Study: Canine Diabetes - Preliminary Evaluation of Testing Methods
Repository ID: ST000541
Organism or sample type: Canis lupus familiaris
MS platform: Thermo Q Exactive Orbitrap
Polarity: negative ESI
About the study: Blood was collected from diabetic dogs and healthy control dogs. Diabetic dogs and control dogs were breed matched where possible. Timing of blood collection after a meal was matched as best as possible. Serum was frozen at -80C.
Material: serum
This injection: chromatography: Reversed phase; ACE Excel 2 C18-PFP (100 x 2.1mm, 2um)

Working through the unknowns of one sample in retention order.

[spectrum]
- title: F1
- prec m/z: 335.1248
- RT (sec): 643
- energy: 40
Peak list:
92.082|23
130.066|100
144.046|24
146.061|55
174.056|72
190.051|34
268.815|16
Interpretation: Fragment formulas: 190.051 C10H8NO3-, 174.056 C10H8NO2-, 146.061 C9H8NO-, 144.046 C9H6NO-, 130.066 C9H8N-. C16H19N2O6-; most likely C16H20N2O6 as [M-H]-. No structure assigned. Estimated probability 0.87.
Ranked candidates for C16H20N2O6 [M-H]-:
  CC(C)(C)OC(=O)NC(CC(=O)c1ccccc1NC=O)C(=O)O: 0.10
  something else: 0.90

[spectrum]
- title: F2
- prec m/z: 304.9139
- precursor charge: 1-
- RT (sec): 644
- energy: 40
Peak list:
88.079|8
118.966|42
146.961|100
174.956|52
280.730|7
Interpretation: Reads as inorganic or metal-containing ion. This scan alone may not settle the call. Estimated probability 0.78.

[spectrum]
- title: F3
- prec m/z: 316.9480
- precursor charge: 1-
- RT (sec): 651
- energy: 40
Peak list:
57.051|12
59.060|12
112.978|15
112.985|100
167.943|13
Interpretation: Reads as inorganic or metal-containing ion. Estimated probability 0.65.

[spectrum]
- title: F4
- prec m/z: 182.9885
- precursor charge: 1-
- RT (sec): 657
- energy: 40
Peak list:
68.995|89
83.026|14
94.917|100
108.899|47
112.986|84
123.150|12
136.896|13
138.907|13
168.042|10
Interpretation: Ion formula probably C3HF6O2-. This spectrum alone may not be enough to confirm it. Much of the strong signal is not assigned to this ion. The spectrum may be mixed.

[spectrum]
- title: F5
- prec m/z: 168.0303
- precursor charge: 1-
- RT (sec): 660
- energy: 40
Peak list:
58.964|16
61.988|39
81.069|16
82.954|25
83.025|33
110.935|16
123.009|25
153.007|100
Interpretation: Ion formula probably C7H6NO4-. This scan alone may not settle the call. Estimated probability 0.76. The spectrum may be mixed.

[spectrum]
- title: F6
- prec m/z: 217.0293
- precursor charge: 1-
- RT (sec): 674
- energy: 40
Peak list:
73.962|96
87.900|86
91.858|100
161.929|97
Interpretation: Reads as inorganic or metal-containing ion. Estimated probability 0.65.

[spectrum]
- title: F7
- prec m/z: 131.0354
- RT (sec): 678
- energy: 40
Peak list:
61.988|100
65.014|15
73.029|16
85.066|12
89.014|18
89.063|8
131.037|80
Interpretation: Unassigned.

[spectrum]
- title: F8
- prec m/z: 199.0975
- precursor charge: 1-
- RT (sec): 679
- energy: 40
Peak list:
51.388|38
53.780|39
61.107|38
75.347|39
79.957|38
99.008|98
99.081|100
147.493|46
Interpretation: Ion formula C10H15O4-; adduct and structure open. Much of the strong signal is not assigned to this ion. The spectrum may be mixed.
